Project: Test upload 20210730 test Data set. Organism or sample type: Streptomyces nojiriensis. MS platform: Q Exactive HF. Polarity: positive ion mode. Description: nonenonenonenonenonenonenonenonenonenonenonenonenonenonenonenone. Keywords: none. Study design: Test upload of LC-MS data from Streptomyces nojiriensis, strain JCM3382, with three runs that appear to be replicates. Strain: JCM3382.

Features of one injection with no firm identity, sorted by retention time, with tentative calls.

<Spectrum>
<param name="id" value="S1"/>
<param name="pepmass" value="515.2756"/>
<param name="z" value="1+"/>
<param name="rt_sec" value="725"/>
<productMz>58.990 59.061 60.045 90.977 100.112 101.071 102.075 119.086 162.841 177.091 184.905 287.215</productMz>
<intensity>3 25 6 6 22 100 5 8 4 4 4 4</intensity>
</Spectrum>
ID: Low-mass fragments fit 119.086 C9H11+, 101.071 C4H9N2O+, 100.112 C6H14N+. Candidate ion formulas, none certain: C28H39N2O7+ (45% of fragment height).

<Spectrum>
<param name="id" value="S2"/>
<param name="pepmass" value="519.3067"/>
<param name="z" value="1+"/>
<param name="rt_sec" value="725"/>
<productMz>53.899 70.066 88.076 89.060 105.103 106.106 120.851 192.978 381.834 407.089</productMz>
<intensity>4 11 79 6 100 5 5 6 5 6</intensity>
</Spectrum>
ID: Low-mass fragments fit 105.103 C4H13N2O+, 89.060 C4H9O2+, 88.076 C4H10NO+. Candidate ion formulas, none certain: C28H43N2O7+ (56% of fragment height).

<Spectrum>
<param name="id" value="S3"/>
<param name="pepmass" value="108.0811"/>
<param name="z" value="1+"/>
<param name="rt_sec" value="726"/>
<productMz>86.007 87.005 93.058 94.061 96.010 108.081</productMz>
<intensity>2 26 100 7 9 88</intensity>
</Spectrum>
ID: [M+H]+ of C7H9N; best candidate, uncertain: N-Methylaniline, CNc1ccccc1. Likely class: Organonitrogen compounds.
Possible structures for C7H9N [M+H]+ (probability): 58% N-Methylaniline, CNc1ccccc1 | 42% something else
Peaks: 93.058: C6H7N+• | 108.081: C7H10N+ (precursor)

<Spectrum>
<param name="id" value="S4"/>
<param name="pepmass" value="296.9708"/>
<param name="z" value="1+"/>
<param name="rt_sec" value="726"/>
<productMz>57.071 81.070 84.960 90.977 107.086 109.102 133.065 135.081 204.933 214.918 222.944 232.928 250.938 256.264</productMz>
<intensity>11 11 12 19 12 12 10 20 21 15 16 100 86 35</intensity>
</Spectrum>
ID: Low-mass fragments fit 81.070 C6H9+.

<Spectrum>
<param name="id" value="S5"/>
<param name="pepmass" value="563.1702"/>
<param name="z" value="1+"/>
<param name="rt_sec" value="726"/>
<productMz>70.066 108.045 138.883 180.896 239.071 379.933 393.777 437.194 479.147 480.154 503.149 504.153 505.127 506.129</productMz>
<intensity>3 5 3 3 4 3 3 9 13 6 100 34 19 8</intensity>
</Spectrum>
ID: Ion formula probably C34H27O8+.
Peaks: 239.071: C15H11O3+ | 503.149: C32H23O6+ (C2H4O2 lost)

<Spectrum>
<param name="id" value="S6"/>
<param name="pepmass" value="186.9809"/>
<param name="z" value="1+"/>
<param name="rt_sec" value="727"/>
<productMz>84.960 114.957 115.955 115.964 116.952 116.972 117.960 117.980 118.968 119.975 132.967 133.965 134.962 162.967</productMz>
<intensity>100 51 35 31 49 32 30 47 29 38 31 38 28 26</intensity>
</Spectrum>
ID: Reads as inorganic or metal-containing ion.

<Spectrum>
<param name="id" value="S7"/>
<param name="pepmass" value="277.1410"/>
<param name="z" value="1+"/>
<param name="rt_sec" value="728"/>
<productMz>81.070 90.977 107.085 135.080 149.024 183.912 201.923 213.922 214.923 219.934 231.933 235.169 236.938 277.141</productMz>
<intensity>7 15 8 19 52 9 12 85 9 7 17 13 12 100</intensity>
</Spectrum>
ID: Low-mass fragments fit 135.080 C9H11O+, 107.085 C8H11+, 81.070 C6H9+.

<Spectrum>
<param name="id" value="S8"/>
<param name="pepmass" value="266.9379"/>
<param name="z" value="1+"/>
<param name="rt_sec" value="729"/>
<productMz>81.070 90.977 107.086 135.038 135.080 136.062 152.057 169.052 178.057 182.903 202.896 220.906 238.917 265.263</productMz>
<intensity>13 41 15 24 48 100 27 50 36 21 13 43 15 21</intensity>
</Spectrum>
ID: Unknown.

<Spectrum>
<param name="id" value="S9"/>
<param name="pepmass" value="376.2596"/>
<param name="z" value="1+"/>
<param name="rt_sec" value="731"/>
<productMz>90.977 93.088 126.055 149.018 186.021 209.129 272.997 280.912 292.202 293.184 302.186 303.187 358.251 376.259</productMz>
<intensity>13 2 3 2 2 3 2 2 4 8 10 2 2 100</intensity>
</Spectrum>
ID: Ion formula probably C21H34N3O3+. The call may need more than this one scan.

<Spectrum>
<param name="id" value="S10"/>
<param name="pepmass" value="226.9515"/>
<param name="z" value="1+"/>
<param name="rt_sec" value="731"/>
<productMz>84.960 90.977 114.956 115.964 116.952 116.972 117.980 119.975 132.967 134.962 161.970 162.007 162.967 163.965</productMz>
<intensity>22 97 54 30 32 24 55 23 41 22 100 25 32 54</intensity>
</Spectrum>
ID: Reads as inorganic or metal-containing ion.

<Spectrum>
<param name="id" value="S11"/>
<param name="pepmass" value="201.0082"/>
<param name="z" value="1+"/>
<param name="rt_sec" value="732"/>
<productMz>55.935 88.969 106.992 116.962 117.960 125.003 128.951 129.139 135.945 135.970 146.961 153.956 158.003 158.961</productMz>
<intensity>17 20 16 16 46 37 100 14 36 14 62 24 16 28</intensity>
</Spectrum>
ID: Reads as inorganic or metal-containing ion.

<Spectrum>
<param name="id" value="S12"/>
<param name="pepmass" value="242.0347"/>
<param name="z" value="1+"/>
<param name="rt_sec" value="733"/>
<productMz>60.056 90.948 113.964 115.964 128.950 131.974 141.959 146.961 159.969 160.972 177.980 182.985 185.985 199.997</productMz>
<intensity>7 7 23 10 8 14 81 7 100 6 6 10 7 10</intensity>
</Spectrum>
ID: Reads as inorganic or metal-containing ion.

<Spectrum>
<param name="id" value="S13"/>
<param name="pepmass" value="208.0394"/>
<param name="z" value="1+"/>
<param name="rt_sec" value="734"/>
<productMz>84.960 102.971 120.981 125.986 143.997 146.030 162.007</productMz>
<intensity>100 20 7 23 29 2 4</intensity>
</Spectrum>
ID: Probably not a sample metabolite as such: calcium adduct ion, CaC7H10N3O2+.

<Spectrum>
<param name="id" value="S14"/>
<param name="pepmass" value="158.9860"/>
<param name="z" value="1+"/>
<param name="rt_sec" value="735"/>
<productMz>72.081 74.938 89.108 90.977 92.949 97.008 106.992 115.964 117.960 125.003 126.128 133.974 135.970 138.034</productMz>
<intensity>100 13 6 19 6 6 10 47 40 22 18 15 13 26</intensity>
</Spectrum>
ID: Unknown.

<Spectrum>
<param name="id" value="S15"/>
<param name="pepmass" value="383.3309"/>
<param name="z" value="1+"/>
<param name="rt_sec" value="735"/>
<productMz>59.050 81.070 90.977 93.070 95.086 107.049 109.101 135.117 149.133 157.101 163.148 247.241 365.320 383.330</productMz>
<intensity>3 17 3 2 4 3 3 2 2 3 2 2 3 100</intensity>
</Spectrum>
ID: Likely formula C27H42O ([M+H]+, ion C27H43O+). Likely class: Steroids and steroid derivatives.
Possible structures for C27H42O [M+H]+ (probability): 12% CC(C)CCCC(C)C1CCC2C3CC=C4CC(O)C=CC4(C)C3=CCC12C | 11% 3,5-cholestadien-7-one, CC(C)CCCC(C)C1CCC2C3C(=O)C=C4C=CCCC4(C)C3CCC12C | 77% something else
Peaks: 59.050: C3H7O+ | 81.070: C6H9+ | 93.070: C7H9+ | 95.086: C7H11+ | 107.049: C7H7O+ | 109.101: C8H13+ | 135.117: C10H15+ | 149.133: C11H17+ | 157.101: C12H13+ | 163.148: C12H19+ | 365.320: C27H41+ (H2O lost) | 383.330: C27H43O+ (precursor)
